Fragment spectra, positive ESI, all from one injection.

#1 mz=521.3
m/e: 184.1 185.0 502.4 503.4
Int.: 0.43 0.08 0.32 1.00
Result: Ion formula probably C26H51NO7P+. The selected precursor is its M+1 isotope peak. Retention 39.8 min. CE 35.

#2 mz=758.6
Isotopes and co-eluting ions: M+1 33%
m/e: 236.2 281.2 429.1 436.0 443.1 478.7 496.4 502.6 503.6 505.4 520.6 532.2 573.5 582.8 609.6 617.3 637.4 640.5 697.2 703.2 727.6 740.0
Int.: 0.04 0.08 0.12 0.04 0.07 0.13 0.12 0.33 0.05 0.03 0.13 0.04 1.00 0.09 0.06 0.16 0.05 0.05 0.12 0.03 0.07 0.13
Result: Tentatively CCCCCCCCC=CCCCCCCCC(=O)OCC(COP(=O)(O)OCCNC)OC(=O)CCCCCCCC=CCCCCCCCC or a related isomer (C42H80NO8P, [M+H]+). (p = 0.52). Retention 40.4 min. CE 35.

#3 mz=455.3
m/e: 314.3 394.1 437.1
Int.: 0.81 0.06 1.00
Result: Ion formula probably C21H45NO7P+. The selected precursor is its M+1 isotope peak. Retention 39.9 min. CE 35.

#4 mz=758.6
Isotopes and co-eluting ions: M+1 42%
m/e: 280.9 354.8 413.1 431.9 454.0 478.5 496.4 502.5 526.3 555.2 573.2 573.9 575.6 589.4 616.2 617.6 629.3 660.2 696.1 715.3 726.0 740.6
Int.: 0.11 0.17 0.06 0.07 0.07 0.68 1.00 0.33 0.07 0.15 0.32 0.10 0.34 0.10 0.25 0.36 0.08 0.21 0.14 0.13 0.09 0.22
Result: Ion formula probably C42H81NO8P+. Retention 40.1 min. CE 35.

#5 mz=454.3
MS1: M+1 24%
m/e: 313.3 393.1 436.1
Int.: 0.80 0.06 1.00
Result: Ion formula probably C21H45NO7P+. This scan alone may not settle the call. Retention 39.8 min. CE 35.

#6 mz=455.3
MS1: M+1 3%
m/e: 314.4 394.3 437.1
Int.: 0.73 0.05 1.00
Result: Ion formula probably C21H45NO7P+. The selected precursor is its M+1 isotope peak. Retention 40.0 min. CE 35.

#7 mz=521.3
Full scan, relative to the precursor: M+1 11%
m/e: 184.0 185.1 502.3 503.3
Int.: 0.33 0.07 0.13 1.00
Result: Tentatively the lipid LPC 18:2 (C26H51NO7P, [M]+). The selected precursor is its M+1 isotope peak. (p = 0.65). Retention 39.7 min. CE 35.

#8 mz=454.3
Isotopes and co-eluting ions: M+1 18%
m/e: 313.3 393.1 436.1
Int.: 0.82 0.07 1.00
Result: Ion formula probably C21H45NO7P+. This scan alone may not settle the call. Retention 39.8 min. CE 35.

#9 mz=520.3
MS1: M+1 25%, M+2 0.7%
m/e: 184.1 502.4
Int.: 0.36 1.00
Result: Ion formula probably C26H51NO7P+. This scan alone may not settle the call. Retention 39.7 min. CE 35.

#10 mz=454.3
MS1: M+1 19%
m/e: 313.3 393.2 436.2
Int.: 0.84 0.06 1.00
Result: Ion formula probably C21H45NO7P+. This scan alone may not settle the call. Retention 40.0 min. CE 35.

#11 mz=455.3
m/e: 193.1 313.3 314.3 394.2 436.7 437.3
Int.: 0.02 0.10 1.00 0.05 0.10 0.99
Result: Ion formula probably C21H45NO7P+. The selected precursor is its M+1 isotope peak. (p = 0.58). Retention 40.1 min. CE 35.

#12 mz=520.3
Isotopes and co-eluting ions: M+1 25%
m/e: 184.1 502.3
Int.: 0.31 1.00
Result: Ion formula probably C26H51NO7P+. This scan alone may not settle the call. Retention 39.8 min. CE 35.

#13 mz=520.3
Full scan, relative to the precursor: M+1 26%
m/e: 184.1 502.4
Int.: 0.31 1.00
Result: Ion formula probably C26H51NO7P+. This scan alone may not settle the call. Retention 39.8 min. CE 35.

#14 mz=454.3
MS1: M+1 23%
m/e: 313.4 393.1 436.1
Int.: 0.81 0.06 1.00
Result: Ion formula probably C21H45NO7P+. Retention 39.9 min. CE 35.

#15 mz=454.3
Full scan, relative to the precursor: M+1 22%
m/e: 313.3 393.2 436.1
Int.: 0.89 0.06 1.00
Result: Ion formula probably C21H45NO7P+. This scan alone may not settle the call. Retention 39.9 min. CE 35.

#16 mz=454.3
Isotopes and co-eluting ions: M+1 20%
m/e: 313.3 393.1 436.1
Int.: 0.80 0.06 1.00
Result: Ion formula probably C21H45NO7P+. This scan alone may not settle the call. Retention 39.9 min. CE 35.

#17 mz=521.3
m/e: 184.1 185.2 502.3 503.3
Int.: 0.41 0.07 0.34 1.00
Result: Ion formula probably C26H51NO7P+. The selected precursor is its M+1 isotope peak. Retention 39.8 min. CE 35.

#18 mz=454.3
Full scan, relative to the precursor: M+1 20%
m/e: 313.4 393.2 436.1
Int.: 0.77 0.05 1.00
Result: Ion formula probably C21H45NO7P+. This scan alone may not settle the call. Retention 40.1 min. CE 35.

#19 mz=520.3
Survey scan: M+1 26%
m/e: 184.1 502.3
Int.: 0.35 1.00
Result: Ion formula probably C26H51NO7P+. This scan alone may not settle the call. Retention 39.9 min. CE 35.

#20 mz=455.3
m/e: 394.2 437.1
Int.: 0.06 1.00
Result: Ion formula probably C21H45NO7P+. The selected precursor is its M+1 isotope peak. Retention 40.0 min. CE 35.

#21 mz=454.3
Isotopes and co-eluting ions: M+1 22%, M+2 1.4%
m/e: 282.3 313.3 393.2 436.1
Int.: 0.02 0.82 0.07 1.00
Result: Ion formula probably C21H45NO7P+. This scan alone may not settle the call. Retention 40.0 min. CE 35.

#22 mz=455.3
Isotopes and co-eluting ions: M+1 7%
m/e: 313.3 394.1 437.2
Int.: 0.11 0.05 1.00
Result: Ion formula probably C21H45NO7P+. The selected precursor is its M+1 isotope peak. Retention 40.0 min. CE 35.

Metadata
The study covers: Solanum lycopersicum, Solanum peruvianum, Solanum pennellii, Solanum galapagense
Instrument: LTQ-FT (Thermo Fisher Scientific)
Run details: cultivar: LA1777; organism: Solanum habrochaites; tissue: fruit
Data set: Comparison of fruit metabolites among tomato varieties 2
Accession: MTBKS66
